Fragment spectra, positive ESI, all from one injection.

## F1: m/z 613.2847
(337.2521 8); (462.2676 100) [C22H40NO9+]; (480.2781 76) [C22H42NO10+]
(498.2883 76); (516.2986 28) [C26H46NO7S+ (H3NO3S lost)]; (533.3258 12) [C26H49N2O7S+ (SO3 lost)]
Interpretation: Tentatively 3-Sulfocholyltaurine, CC(CCC(=O)NCCS(=O)(=O)O)C1CCC2C3C(O)CC4CC(OS(=O)(=O)O)CCC4(C)C3CC(O)C12C or a related isomer (C26H45NO10S2, [M+NH4]+). Likely class: Steroids and steroid derivatives. Estimated probability 0.52. Retention 7.4 min.
Structure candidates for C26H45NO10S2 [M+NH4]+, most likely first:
- 20% 3-Sulfocholyltaurine, CC(CCC(=O)NCCS(=O)(=O)O)C1CCC2C3C(O)CC4CC(OS(=O)(=O)O)CCC4(C)C3CC(O)C12C
- 10% CC(CCC(=O)NCCS(=O)(=O)O)C1CCC2C3C(OS(=O)(=O)O)CC4CC(O)CCC4(C)C3CC(O)C12C
- 4% CC(CCC(=O)NCCS(=O)(=O)O)C1CCC2C3C(OS(=O)(=O)O)C(O)C4CC(O)CCC4(C)C3CCC12C
- 66% something else

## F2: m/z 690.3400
(70.0649 18) [C4H8N+]; (86.0953 3); (116.0701 11) [C5H10NO2+]
(213.1232 100) [C10H17N2O3+]; (230.0846 4); (248.0963 5) [C11H14N5S+]
(281.0963 8); (283.1108 6); (301.1205 15) [C13H21N2O4S+]
(311.1061 12); (319.1310 5) [C13H23N2O5S+]; (329.1161 22)
(347.1279 8); (424.1881 4) [C20H30N3O5S+]
Interpretation: C30H52N5O11S+; most likely C30H51N5O11S as [M+H]+. No structure assigned. Estimated probability 0.86. Retention 7.4 min.
Structure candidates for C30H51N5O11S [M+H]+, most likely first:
- 20% CSCCC(NCC(=O)C(O)C(O)C(O)CO)C(=O)NC(C)C(=O)NC(CC(C)C)C(=O)N1CCCC1C(=O)N1CCCC1C(=O)O (in silico)
- 80% something else

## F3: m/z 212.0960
(41.0382 14) [C3H5+]; (45.0334 17) [C2H5O+]; (46.0652 7) [C2H8N+]
(58.0650 9) [C3H8N+]; (59.0490 13) [C3H7O+]; (70.0647 2) [C4H8N+]
(72.0802 31) [C4H10N+]; (86.0961 2); (88.0755 3) [C4H10NO+]
(89.0599 4) [C4H9O2+]; (90.0915 49) [C4H12NO+]; (109.0760 8)
(109.1002 2); (123.0108 36) [C3H7O3S+ (C4H11NO lost)]; (124.0877 4)
(166.0545 2); (168.0688 23) [C5H14NO3S+ (C2H4O lost)]; (184.0964 2)
(212.0948 100) [precursor]
Interpretation: The ion is C7H18NO4S+. Likely class: Organic sulfonic acids and derivatives. Estimated probability 1.00. Retention 6.7 min.
Structure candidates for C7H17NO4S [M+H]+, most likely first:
- 30% C[N+](C)(CCO)CCCS(=O)(=O)[O-]
- 70% something else

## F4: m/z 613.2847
(107.0844 4); (126.0217 23) [C2H8NO3S+]; (159.1170 6) [C12H15+]
(185.1320 3); (199.1479 7) [C15H19+]; (208.0636 11) [C7H14NO4S+]
(209.1324 6); (211.1489 3); (213.1641 8) [C16H21+]
(225.1642 3); (227.1432 13) [C16H19O+]; (227.1783 6) [C17H23+]
(241.1954 4); (248.0957 3); (319.2417 23)
(337.2524 61) [C24H33O+]; (462.2675 100) [C22H40NO9+]; (463.2700 3)
(480.2763 5)
Interpretation: Tentatively 3-Sulfocholyltaurine, CC(CCC(=O)NCCS(=O)(=O)O)C1CCC2C3C(O)CC4CC(OS(=O)(=O)O)CCC4(C)C3CC(O)C12C or a related isomer (C26H45NO10S2, [M+NH4]+). Likely class: Steroids and steroid derivatives. Estimated probability 0.53. Retention 7.5 min.
Structure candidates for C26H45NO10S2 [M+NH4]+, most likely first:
- 30% 3-Sulfocholyltaurine, CC(CCC(=O)NCCS(=O)(=O)O)C1CCC2C3C(O)CC4CC(OS(=O)(=O)O)CCC4(C)C3CC(O)C12C
- 10% CC(CCC(=O)NCCS(=O)(=O)O)C1CCC2C3C(OS(=O)(=O)O)CC4CC(O)CCC4(C)C3CC(O)C12C
- 60% something else

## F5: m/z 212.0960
(41.0384 10) [C3H5+]; (45.0332 16) [C2H5O+]; (46.0648 5) [C2H8N+]
(58.0645 9) [C3H8N+]; (59.0488 11) [C3H7O+]; (72.0807 24) [C4H10N+]
(88.0757 3) [C4H10NO+]; (89.0601 5) [C4H9O2+]; (90.0913 35) [C4H12NO+]
(109.0751 3); (114.0618 1); (123.0107 37) [C3H7O3S+ (C4H11NO lost)]
(124.0864 5); (166.0532 2) [C5H12NO3S+ (C2H6O lost)]; (166.0948 2)
(168.0691 17) [C5H14NO3S+ (C2H4O lost)]; (170.0921 2); (184.0962 1)
(194.0812 2); (212.0952 100) [precursor]
Interpretation: The ion is C7H18NO4S+. Likely class: Organic sulfonic acids and derivatives. Estimated probability 1.00. Retention 6.8 min.
Structure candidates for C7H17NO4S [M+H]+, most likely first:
- 30% C[N+](C)(CCO)CCCS(=O)(=O)[O-]
- 70% something else

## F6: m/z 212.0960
(41.0382 67) [C3H5+]; (42.0334 4) [C2H4N+]; (44.0496 16) [C2H6N+]
(45.0330 40) [C2H5O+]; (46.0652 10) [C2H8N+]; (56.0494 3)
(58.0650 100) [C3H8N+ dimethyliminium]; (59.0492 8) [C3H7O+]; (68.0476 3)
(70.0653 9) [C4H8N+]; (72.0805 30) [C4H10N+]; (83.0608 7)
(88.0755 14) [C4H10NO+]; (95.0598 6)
Interpretation: [M]+ of C7H18NO4S, probably C[N+](C)(CCO)CCCS(=O)(=O)[O-]. Likely class: Organic sulfonic acids and derivatives. Estimated probability 0.80. Retention 6.8 min.
Structure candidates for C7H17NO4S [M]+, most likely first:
- 80% C[N+](C)(CCO)CCCS(=O)(=O)[O-]
- 20% something else

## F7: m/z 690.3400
(213.1234 100) [C10H17N2O3+]; (326.2069 5) [C16H28N3O4+]; (347.1254 3)
(424.1881 10) [C20H30N3O5S+]; (460.2092 7) [C20H34N3O7S+]; (478.2210 7)
(528.2833 5); (606.2962 8) [C29H44N5O7S+ (CH8O4 lost)]; (618.2965 4)
(636.3041 16) [C30H46N5O8S+ (3 H2O lost)]; (672.3273 13) [C30H50N5O10S+ (H2O lost)]; (690.3368 9) [precursor]
Interpretation: C30H52N5O11S+; most likely C30H51N5O11S as [M+H]+. No structure assigned. This scan alone may not settle the call. Estimated probability 0.85. Retention 7.4 min.
Structure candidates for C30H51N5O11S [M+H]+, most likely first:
- 16% CSCCC(NCC(=O)C(O)C(O)C(O)CO)C(=O)NC(C)C(=O)NC(CC(C)C)C(=O)N1CCCC1C(=O)N1CCCC1C(=O)O (in silico)
- 84% something else

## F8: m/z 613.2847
(462.2680 15) [C22H40NO9+]; (480.2776 28); (498.2885 90)
(515.3162 4); (516.2989 30) [C26H46NO7S+ (H3NO3S lost)]; (533.3259 100) [C26H49N2O7S+ (SO3 lost)]
(534.3314 3); (596.2562 16) [C26H46NO10S2+ (NH3 lost)]; (613.2822 86) [precursor]
Interpretation: Tentatively 3-Sulfocholyltaurine, CC(CCC(=O)NCCS(=O)(=O)O)C1CCC2C3C(O)CC4CC(OS(=O)(=O)O)CCC4(C)C3CC(O)C12C or a related isomer (C26H45NO10S2, [M+NH4]+). Likely class: Steroids and steroid derivatives. Estimated probability 0.52. Retention 7.4 min.
Structure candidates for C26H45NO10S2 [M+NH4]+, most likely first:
- 19% 3-Sulfocholyltaurine, CC(CCC(=O)NCCS(=O)(=O)O)C1CCC2C3C(O)CC4CC(OS(=O)(=O)O)CCC4(C)C3CC(O)C12C
- 10% CC(CCC(=O)NCCS(=O)(=O)O)C1CCC2C3C(OS(=O)(=O)O)CC4CC(O)CCC4(C)C3CC(O)C12C
- 4% CC(CCC(=O)NCCS(=O)(=O)O)C1CCC2C3C(OS(=O)(=O)O)C(O)C4CC(O)CCC4(C)C3CCC12C
- 67% something else

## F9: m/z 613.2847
(337.2518 8); (462.2676 100) [C22H40NO9+]; (480.2780 75) [C22H42NO10+]
(498.2887 71); (516.2986 24) [C26H46NO7S+ (H3NO3S lost)]; (533.3253 9) [C26H49N2O7S+ (SO3 lost)]
Interpretation: Tentatively 3-Sulfocholyltaurine, CC(CCC(=O)NCCS(=O)(=O)O)C1CCC2C3C(O)CC4CC(OS(=O)(=O)O)CCC4(C)C3CC(O)C12C or a related isomer (C26H45NO10S2, [M+NH4]+). Likely class: Steroids and steroid derivatives. Estimated probability 0.52. Retention 7.4 min.
Structure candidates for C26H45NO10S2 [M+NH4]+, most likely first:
- 20% 3-Sulfocholyltaurine, CC(CCC(=O)NCCS(=O)(=O)O)C1CCC2C3C(O)CC4CC(OS(=O)(=O)O)CCC4(C)C3CC(O)C12C
- 10% CC(CCC(=O)NCCS(=O)(=O)O)C1CCC2C3C(OS(=O)(=O)O)CC4CC(O)CCC4(C)C3CC(O)C12C
- 4% CC(CCC(=O)NCCS(=O)(=O)O)C1CCC2C3C(OS(=O)(=O)O)C(O)C4CC(O)CCC4(C)C3CCC12C
- 66% something else

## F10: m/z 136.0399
(41.0257 10); (42.0335 100); (51.0221 10) [C4H3+ (C3H3NO2 lost)]
(53.0020 77) [C3HO+ (C4H5NO lost)]; (53.0384 40) [C4H5+ (C3HNO2 lost)]; (56.0489 4)
(65.0132 4); (65.0249 6); (84.0439 5)
(92.0489 7) [C6H6N+ (CO2 lost)]
Interpretation: Ion formula probably C7H6NO2+. Estimated probability 0.67. Retention 7.3 min.

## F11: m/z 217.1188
(41.0382 9) [C3H5+]; (43.0179 9) [C2H3O+]; (54.0331 5) [C3H4N+]
(55.0532 6) [C4H7+]; (56.0490 41) [C3H6N+]; (65.0363 4)
(67.0546 5) [C5H7+]; (70.0650 84) [C4H8N+]; (84.0435 9) [C4H6NO+]
(84.0805 100) [C5H10N+]; (85.0748 8); (112.0743 35)
(133.0268 5)
Interpretation: Tentatively 2,5-Bis(acetylamino)pentanoic acid, CC(=O)NCCCC(NC(C)=O)C(=O)O or a related isomer (C9H16N2O4, [M+H]+). Likely class: Carboxylic acids and derivatives. Estimated probability 0.62. Retention 6.4 min.
Structure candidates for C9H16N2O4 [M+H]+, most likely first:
- 20% 2,5-Bis(acetylamino)pentanoic acid, CC(=O)NCCCC(NC(C)=O)C(=O)O
- 5% 2-acetamido-6-formamidohexanoic acid, CC(=O)NC(CCCCNC=O)C(=O)O (in silico)
- 4% 6-acetamido-2-formamidohexanoic acid, CC(=O)NCCCCC(NC=O)C(=O)O
- 71% something else

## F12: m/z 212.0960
(41.0382 18) [C3H5+]; (44.0493 2) [C2H6N+]; (45.0334 10) [C2H5O+]
(46.0649 7) [C2H8N+]; (58.0648 14) [C3H8N+]; (59.0489 10) [C3H7O+]
(72.0803 26) [C4H10N+]; (88.0754 5) [C4H10NO+]; (89.0596 3) [C4H9O2+]
(90.0913 42) [C4H12NO+]; (109.0765 3); (114.0626 2)
(123.0106 38) [C3H7O3S+ (C4H11NO lost)]; (124.0864 7); (168.0687 21) [C5H14NO3S+ (C2H4O lost)]
(194.0824 2); (212.0948 100) [precursor]
Interpretation: The ion is C7H18NO4S+. Likely class: Organic sulfonic acids and derivatives. Estimated probability 1.00. Retention 6.3 min.
Structure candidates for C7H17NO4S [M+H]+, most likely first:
- 30% C[N+](C)(CCO)CCCS(=O)(=O)[O-]
- 70% something else

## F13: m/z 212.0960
(41.0384 10) [C3H5+]; (44.0496 1) [C2H6N+]; (45.0332 16) [C2H5O+]
(46.0646 5) [C2H8N+]; (58.0647 7) [C3H8N+]; (59.0489 8) [C3H7O+]
(70.0643 2) [C4H8N+]; (72.0806 24) [C4H10N+]; (86.0959 1)
(88.0756 3) [C4H10NO+]; (89.0594 5) [C4H9O2+]; (90.0911 29) [C4H12NO+]
(109.0759 3); (123.0106 36) [C3H7O3S+ (C4H11NO lost)]; (124.0866 5)
(130.1211 1); (166.0526 2) [C5H12NO3S+ (C2H6O lost)]; (168.0688 14) [C5H14NO3S+ (C2H4O lost)]
(170.0919 1); (184.0981 2); (212.0951 100) [precursor]
Interpretation: The ion is C7H18NO4S+. Likely class: Organic sulfonic acids and derivatives. Estimated probability 1.00. Retention 6.2 min.
Structure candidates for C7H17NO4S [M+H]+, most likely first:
- 30% C[N+](C)(CCO)CCCS(=O)(=O)[O-]
- 70% something else

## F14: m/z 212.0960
(41.0381 46) [C3H5+]; (44.0491 10) [C2H6N+]; (45.0331 22) [C2H5O+]
(46.0648 8) [C2H8N+]; (56.0491 5) [C3H6N+]; (58.0648 100) [C3H8N+ dimethyliminium]
(59.0485 4) [C3H7O+]; (70.0644 9) [C4H8N+]; (72.0806 19) [C4H10N+]
(88.0752 10) [C4H10NO+]; (96.0673 4); (123.0097 4)
Interpretation: [M]+ of C7H18NO4S, probably C[N+](C)(CCO)CCCS(=O)(=O)[O-]. Likely class: Organic sulfonic acids and derivatives. Estimated probability 0.81. Retention 6.3 min.
Structure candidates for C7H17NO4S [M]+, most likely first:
- 81% C[N+](C)(CCO)CCCS(=O)(=O)[O-]
- 19% something else

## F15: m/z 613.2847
(126.0216 29) [C2H8NO3S+]; (159.1163 4) [C12H15+]; (185.1332 3)
(199.1482 5) [C15H19+]; (208.0636 11) [C7H14NO4S+]; (209.1322 9)
(213.1642 5) [C16H21+]; (227.1430 13) [C16H19O+]; (227.1788 6) [C17H23+]
(241.1947 5) [C18H25+]; (295.2049 3); (319.2424 24) [C24H31+]
(337.2525 62) [C24H33O+]; (462.2672 100); (463.2704 5)
(480.2777 4)
Interpretation: The ion is C26H49N2O10S2+. Likely class: Steroids and steroid derivatives. Estimated probability 0.99. Retention 7.4 min.

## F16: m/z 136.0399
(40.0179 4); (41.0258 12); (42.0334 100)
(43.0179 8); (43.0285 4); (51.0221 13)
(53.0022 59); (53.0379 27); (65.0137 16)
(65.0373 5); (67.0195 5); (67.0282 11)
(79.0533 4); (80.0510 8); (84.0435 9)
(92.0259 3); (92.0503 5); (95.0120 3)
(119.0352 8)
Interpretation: Ion formula probably C7H6NO2+. Retention 7.4 min.

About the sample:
Species: Mus musculus
Acquired on: Agilent 6545 series quadrupole
Preparation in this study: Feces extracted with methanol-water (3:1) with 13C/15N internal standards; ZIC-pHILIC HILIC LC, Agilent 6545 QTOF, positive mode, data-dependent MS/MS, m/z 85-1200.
Run details: time: day 0; mouse group: C; strain: C57BL/6; material: feces; treatment: naive, no treatment
Study: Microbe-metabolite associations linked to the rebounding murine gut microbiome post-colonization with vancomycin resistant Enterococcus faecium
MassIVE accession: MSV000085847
